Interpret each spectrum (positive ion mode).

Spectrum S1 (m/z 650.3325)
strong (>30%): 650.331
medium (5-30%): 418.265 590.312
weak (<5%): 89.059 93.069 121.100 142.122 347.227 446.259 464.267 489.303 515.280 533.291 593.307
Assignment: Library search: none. No confident formula. Mass differences fit C2H4O2 to 590.312. By mass alone: 142.122 C8H16NO+, 121.100 C9H13+, 93.069 C7H9+, 89.059 C4H9O2+. It comes off at 6.5 min.

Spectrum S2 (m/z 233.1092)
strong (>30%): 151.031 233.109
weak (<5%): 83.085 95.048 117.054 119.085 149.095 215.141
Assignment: Tentatively N-Cyclohexyl-1,3-benzothiazol-2-amine, c1ccc2sc(NC3CCCCC3)nc2c1 or a related isomer (C13H16N2S, [M+H]+). It comes off at 6.5 min.
Peak formulas, by exact mass: 233.109 precursor; 151.031 C7H7N2S+ (C6H10 lost); 119.085 C9H11+; 83.085 C6H11+
Chance of each structure for C13H16N2S [M+H]+: N-Cyclohexyl-1,3-benzothiazol-2-amine, c1ccc2sc(NC3CCCCC3)nc2c1 0.33; 3-cyclohexyl-1H-benzimidazole-2-thione, S=c1[nH]c2ccccc2n1C1CCCCC1 0.03; not listed 0.64

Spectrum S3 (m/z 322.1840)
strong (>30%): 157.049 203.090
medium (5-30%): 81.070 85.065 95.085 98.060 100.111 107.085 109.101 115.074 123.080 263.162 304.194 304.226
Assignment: Tentative composition C14H28NO7+. It comes off at 6.6 min.
Peak formulas, by exact mass: 203.090 C9H15O5+; 157.049 C7H9O4+; 123.080 C8H11O+; 115.074 C6H11O2+; 109.101 C8H13+; 107.085 C8H11+; 100.111 C6H14N+; 98.060 C5H8NO+; 95.085 C7H11+; 85.065 C5H9O+; 81.070 C6H9+

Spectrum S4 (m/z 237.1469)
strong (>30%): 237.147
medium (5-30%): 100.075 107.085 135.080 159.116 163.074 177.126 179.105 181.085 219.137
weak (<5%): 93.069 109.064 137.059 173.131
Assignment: Likely formula C14H20O3 ([M+H]+, ion C14H21O3+). It comes off at 6.7 min.
Peak formulas, by exact mass: 237.147 precursor; 219.137 C14H19O2+ (H2O lost); 181.085 C10H13O3+ (C4H8 lost); 179.105 C11H15O2+ (C3H6O lost); 177.126 C12H17O+ (C2H4O2 lost); 173.131 C13H17+ (CH2O2 + H2O lost); 163.074 C10H11O2+ (C4H10O lost); 159.116 C12H15+ (C2H6O3 lost); 137.059 C8H9O2+; 135.080 C9H11O+; 109.064 C7H9O+; 107.085 C8H11+; 93.069 C7H9+

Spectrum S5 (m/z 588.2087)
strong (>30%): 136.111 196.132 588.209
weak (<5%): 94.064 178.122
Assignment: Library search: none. Ranked ion formulas (unconfirmed): C22H38NO17+, score 0.90. If C22H38NO17+: assigned ions: 196.132 C11H18NO2+, 178.122 C11H16NO+, 136.111 C9H14N+, 94.064 C6H8N+. It comes off at 6.8 min.

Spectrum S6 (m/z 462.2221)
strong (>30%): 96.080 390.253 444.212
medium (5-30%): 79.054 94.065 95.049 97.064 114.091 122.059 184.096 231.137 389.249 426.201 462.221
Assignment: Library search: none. No confident formula. Mass differences fit H2O to 444.212, 2 H2O to 426.201. By mass alone: 122.059 C7H8NO+, 114.091 C6H12NO+, 97.064 C6H9O+, 96.080 C6H10N+, 95.049 C6H7O+, 94.065 C6H8N+, 79.054 C6H7+. It comes off at 6.9 min.

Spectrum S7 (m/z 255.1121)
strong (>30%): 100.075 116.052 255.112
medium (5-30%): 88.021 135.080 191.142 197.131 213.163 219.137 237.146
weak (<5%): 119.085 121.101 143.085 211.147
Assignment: The ion is C18H16Na+. This ion alone may not settle the call. Much of the strong signal is not assigned to this ion. It comes off at 7.0 min.

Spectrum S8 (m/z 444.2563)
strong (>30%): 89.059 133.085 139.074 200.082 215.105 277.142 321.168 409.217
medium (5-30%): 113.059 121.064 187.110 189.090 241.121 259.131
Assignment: Tentative composition C22H38NO8+. It comes off at 7.0 min.
Peak formulas, by exact mass: 241.121 C16H17O2+; 215.105 C14H15O2+; 200.082 C13H12O2+•; 189.090 C12H13O2+; 187.110 C13H15O+; 139.074 C8H11O2+; 133.085 C6H13O3+; 121.064 C8H9O+; 113.059 C6H9O2+; 89.059 C4H9O2+

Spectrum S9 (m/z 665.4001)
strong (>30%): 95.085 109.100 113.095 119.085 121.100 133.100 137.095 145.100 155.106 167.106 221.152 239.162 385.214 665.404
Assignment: Tentative composition C40H57O8+. It comes off at 7.1 min.
Peak formulas, by exact mass: 665.404 precursor; 385.214 C27H29O2+; 239.162 C14H23O3+; 221.152 C14H21O2+; 167.106 C10H15O2+; 155.106 C9H15O2+; 145.100 C11H13+; 137.095 C9H13O+; 133.100 C10H13+; 121.100 C9H13+; 119.085 C9H11+; 113.095 C7H13O+; 109.100 C8H13+; 95.085 C7H11+

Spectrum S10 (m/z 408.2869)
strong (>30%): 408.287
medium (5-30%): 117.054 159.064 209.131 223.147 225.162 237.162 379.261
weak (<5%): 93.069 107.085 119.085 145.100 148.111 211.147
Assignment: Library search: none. No confident formula. By mass alone: 159.064 C7H11O4+, 148.111 C10H14N+, 145.100 C11H13+, 119.085 C9H11+, 117.054 C5H9O3+, 107.085 C8H11+, 93.069 C7H9+. It comes off at 7.1 min.

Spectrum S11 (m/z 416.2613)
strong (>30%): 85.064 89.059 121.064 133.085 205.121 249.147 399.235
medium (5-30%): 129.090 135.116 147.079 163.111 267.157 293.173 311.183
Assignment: Likely formula C21H34O7 ([M+NH4]+, ion C21H38NO7+). It comes off at 7.1 min.
Peak formulas, by exact mass: 399.235 C21H35O7+ (NH3 lost); 311.183 C17H27O5+; 267.157 C15H23O4+; 205.121 C13H17O2+; 163.111 C11H15O+; 147.079 C10H11O+; 135.116 C10H15+; 133.085 C6H13O3+; 129.090 C7H13O2+; 121.064 C8H9O+; 89.059 C4H9O2+; 85.064 C5H9O+

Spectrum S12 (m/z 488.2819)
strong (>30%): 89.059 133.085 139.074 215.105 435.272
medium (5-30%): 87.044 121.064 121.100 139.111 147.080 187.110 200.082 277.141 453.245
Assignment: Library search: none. No confident formula. Mass differences fit H2O + NH3 to 453.245. By mass alone: 139.111 C9H15O+, 133.085 C6H13O3+, 121.100 C9H13+, 121.064 C8H9O+, 89.059 C4H9O2+, 87.044 C4H7O2+. Commonly read as 133.085 (polyethylene glycol unit), 89.059 (polyethylene glycol unit), though other structures fit. It comes off at 7.1 min.

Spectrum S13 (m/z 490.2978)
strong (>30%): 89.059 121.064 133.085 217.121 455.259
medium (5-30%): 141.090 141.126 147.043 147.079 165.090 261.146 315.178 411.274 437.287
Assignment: Likely formula C24H40O9 ([M+NH4]+, ion C24H44NO9+). It comes off at 7.1 min.
Peak formulas, by exact mass: 455.259 C24H39O8+ (H2O + NH3 lost); 315.178 C16H27O6+; 261.146 C16H21O3+; 217.121 C14H17O2+; 165.090 C10H13O2+; 147.079 C10H11O+; 147.043 C9H7O2+; 141.126 C9H17O+; 141.090 C8H13O2+; 133.085 C6H13O3+; 121.064 C8H9O+; 89.059 C4H9O2+

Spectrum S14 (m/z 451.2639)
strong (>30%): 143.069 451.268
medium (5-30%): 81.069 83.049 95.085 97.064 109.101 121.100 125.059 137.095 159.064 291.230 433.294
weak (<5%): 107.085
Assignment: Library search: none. No confident formula. By mass alone: 159.064 C7H11O4+, 143.069 C7H11O3+, 137.095 C9H13O+, 125.059 C7H9O2+, 121.100 C9H13+, 109.101 C8H13+, 107.085 C8H11+, 97.064 C6H9O+, 95.085 C7H11+, 83.049 C5H7O+, 81.069 C6H9+. It comes off at 7.2 min.

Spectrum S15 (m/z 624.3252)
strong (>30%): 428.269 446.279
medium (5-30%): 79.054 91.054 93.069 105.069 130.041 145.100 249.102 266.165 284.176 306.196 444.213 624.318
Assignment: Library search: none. Ranked ion formulas (unconfirmed): C32H51NO9P+, score 0.39. By mass alone: 145.100 C11H13+, 105.069 C8H9+, 93.069 C7H9+, 91.054 C7H7+, 79.054 C6H7+. It comes off at 7.3 min.

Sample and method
Source given for the study: environmental samples
Instrument: Q Exactive
Bloom: 3
Material: sea spray aerosol
Setting: BEAST 2018 mesocosm experiment
Project: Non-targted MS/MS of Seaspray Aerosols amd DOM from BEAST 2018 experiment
Tags: DOM, Seaspray, Aerosol
MassIVE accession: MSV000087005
